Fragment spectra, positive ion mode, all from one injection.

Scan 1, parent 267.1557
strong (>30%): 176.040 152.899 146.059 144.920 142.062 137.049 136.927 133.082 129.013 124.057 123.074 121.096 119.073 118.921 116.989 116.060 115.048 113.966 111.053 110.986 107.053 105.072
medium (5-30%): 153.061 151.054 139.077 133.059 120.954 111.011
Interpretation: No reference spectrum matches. No confident formula. Small ions: 142.062 C5H8N3O2+. Observed at 3.8 min.

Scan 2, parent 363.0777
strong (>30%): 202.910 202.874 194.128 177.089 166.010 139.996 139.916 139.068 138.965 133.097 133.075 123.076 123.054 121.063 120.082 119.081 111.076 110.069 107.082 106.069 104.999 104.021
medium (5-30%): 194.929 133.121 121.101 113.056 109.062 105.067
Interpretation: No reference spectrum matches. No confident formula. Small ions: 121.101 C9H13+, 119.081 C4H11N2O2+. Observed at 4.3 min.

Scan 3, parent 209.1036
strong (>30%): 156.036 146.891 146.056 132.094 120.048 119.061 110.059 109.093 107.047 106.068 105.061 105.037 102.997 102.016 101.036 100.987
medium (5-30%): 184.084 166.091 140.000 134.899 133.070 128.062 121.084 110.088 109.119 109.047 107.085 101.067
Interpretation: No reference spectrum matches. No confident formula. Small ions: 107.085 C8H11+. Observed at 3.4 min.

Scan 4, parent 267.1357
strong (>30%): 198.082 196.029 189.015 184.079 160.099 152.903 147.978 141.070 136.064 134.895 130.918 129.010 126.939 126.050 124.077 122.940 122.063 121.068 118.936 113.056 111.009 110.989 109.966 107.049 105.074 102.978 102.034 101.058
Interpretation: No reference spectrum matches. No confident formula. Small ions: 141.070 C11H9+, 107.049 C7H7O+, 102.034 C7H4N+. Observed at 3.5 min.

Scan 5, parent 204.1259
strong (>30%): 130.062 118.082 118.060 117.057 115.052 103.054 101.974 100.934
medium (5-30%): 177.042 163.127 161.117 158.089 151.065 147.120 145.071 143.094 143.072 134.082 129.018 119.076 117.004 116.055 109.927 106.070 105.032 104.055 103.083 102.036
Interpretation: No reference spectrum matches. No confident formula. Observed at 4.5 min.

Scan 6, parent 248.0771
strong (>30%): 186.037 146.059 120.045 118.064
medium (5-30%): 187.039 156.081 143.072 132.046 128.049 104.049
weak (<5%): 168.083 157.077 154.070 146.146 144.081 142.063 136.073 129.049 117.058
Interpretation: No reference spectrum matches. No confident formula. Observed at 3.5 min.

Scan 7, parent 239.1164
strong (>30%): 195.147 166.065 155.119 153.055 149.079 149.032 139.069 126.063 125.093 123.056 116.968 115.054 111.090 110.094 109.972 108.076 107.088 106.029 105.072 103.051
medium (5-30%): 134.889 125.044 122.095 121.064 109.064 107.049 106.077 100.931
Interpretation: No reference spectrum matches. No confident formula. Small ions: 123.056 C6H7N2O+, 115.054 C9H7+, 107.049 C7H7O+. Observed at 3.9 min.

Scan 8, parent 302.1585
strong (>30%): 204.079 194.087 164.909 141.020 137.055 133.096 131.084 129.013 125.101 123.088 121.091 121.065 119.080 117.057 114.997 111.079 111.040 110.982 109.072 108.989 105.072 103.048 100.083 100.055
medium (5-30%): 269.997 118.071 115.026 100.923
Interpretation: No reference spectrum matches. No confident formula. Small ions: 121.065 C8H9O+. Observed at 3.6 min.

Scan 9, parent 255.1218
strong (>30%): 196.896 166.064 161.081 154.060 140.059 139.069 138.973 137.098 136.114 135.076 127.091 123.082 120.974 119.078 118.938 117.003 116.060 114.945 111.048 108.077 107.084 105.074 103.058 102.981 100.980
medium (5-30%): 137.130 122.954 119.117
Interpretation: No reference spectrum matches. No confident formula. Small ions: 161.081 C7H13O4+. Observed at 3.8 min.

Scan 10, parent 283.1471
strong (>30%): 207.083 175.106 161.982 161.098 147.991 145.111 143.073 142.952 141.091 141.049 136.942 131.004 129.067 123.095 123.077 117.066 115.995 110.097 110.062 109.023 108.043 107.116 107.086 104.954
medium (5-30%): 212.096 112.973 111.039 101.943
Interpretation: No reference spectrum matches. No confident formula. Small ions: 117.066 C4H9N2O2+, 107.086 C8H11+. Observed at 4.3 min.

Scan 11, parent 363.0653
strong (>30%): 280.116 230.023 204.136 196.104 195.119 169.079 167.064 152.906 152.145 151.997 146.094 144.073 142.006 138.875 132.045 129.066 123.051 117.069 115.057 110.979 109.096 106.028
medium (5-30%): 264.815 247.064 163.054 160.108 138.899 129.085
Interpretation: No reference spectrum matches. No confident formula. Small ions: 160.108 C6H14N3O2+, 129.066 C5H9N2O2+, 106.028 C6H4NO+. Observed at 4.1 min.

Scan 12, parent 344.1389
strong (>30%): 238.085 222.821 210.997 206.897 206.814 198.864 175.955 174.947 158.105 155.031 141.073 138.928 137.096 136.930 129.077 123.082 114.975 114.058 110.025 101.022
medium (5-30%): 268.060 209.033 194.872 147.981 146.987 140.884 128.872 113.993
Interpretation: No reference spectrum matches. No confident formula. Small ions: 137.096 C9H13O+. Observed at 4.0 min.

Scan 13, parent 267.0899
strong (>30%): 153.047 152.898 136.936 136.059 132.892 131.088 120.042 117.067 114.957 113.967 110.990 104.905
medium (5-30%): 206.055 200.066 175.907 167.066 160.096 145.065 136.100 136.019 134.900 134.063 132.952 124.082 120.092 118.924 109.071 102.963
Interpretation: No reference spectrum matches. No confident formula. Observed at 3.3 min.

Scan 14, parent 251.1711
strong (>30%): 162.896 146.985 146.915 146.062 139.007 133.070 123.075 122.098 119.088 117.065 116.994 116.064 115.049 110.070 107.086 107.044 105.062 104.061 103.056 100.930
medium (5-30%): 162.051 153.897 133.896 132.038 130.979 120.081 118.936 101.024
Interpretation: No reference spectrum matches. No confident formula. Observed at 4.1 min.

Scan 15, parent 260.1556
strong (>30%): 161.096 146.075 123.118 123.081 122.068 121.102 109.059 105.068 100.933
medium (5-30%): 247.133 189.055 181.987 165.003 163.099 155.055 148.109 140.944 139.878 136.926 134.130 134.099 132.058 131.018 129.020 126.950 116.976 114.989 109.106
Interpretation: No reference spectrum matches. No confident formula. Observed at 3.4 min.

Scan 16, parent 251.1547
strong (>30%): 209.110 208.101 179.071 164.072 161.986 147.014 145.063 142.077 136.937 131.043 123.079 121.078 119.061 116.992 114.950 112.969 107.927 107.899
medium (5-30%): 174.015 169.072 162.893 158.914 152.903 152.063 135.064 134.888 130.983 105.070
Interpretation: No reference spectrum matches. No confident formula. Small ions: 119.061 C7H7N2+, 105.070 C8H9+. Observed at 4.4 min.

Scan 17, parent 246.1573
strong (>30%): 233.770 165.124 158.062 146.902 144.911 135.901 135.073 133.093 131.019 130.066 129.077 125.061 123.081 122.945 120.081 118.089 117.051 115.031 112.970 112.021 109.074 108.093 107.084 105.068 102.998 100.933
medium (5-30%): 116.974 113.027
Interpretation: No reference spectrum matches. No confident formula. Small ions: 165.124 C6H17N2O3+, 120.081 C8H10N+. Commonly read as 120.081 (phenylalanine immonium), though other structures fit. Observed at 4.6 min.

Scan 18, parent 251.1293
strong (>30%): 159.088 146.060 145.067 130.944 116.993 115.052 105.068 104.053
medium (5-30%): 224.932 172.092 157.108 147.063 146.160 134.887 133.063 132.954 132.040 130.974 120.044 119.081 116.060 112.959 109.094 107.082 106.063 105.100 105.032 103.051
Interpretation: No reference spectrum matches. No confident formula. Small ions: 157.108 C6H13N4O+. Observed at 4.0 min.

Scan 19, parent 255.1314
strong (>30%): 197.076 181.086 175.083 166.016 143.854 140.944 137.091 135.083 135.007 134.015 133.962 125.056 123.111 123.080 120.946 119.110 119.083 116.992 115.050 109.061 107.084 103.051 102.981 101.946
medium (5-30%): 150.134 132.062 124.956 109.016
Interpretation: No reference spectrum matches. No confident formula. Small ions: 115.050 C4H7N2O2+. Observed at 3.9 min.

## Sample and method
Listed for the study as a whole: rat, mouse
Instrument: 6530 QTOF/MS
Preparation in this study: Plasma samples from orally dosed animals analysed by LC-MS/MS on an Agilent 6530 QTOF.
This injection: material: plasma; time: 4 h
Data set: sildenafil oral dosing in vivo data at rat, mouse
MassIVE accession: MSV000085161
